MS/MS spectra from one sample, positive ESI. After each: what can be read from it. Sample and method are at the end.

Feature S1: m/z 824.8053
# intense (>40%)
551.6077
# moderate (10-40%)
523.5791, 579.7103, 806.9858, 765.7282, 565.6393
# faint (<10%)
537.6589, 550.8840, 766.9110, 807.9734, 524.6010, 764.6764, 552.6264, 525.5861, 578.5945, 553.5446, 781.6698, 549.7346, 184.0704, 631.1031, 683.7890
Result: Tentative composition C52H106NO5+. This scan alone may not settle the call. It comes off at 4377 s.

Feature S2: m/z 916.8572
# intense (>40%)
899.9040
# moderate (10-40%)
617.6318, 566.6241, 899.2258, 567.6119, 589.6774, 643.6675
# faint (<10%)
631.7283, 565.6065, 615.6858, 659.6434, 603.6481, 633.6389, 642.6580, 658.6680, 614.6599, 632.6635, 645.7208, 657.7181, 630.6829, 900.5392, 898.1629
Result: Tentative composition C59H112NO5+. The selected precursor is its M+2 isotope peak. It comes off at 4375 s.

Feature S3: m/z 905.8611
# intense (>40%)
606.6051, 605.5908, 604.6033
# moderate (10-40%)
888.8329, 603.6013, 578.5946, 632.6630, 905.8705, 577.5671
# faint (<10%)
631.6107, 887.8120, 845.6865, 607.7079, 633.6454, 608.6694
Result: Tentative composition C57H113N2O5+. This scan alone may not settle the call. It comes off at 4383 s.

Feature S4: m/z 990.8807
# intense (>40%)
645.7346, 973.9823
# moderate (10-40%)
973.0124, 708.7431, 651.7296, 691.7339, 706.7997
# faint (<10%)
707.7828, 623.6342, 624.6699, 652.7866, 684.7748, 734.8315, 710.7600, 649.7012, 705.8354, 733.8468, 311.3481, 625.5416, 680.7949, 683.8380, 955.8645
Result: Tentative composition C65H116NO5+. This scan alone may not settle the call. It comes off at 4369 s.

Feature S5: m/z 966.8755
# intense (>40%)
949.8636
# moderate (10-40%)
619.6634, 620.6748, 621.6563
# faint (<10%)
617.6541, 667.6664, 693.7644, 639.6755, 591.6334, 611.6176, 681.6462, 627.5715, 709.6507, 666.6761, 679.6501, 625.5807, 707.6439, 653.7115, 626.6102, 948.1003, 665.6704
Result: Tentative composition C63H114NO5+. The selected precursor is its M+2 isotope peak. It comes off at 4372 s.

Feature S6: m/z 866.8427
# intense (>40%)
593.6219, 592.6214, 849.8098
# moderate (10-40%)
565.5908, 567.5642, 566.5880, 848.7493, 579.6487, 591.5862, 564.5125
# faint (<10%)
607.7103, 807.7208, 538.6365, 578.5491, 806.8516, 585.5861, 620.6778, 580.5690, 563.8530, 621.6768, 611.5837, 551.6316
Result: Tentative composition C55H110NO5+. The selected precursor is its M+2 isotope peak. It comes off at 4381 s.

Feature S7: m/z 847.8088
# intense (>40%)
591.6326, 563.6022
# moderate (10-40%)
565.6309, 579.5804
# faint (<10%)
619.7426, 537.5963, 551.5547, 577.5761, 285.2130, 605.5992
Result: Tentative composition C55H107O5+. This scan alone may not settle the call. It comes off at 4384 s.

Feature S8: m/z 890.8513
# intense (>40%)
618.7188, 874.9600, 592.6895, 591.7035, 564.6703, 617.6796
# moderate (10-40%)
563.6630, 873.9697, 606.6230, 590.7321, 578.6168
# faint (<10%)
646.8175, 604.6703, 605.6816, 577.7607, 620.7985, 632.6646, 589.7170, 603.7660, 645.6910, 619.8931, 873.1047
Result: Tentative composition C57H112NO5+. This scan alone may not settle the call. It comes off at 4378 s.

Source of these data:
Species: Homo sapiens
MS platform: LTQ Orbitrap Velos
Treatment: MERS-CoV delta16 mutant infection
Time: 12 hours
Method: lipidomics, positive mode
Material: Calu-3 2B4 cells
Title: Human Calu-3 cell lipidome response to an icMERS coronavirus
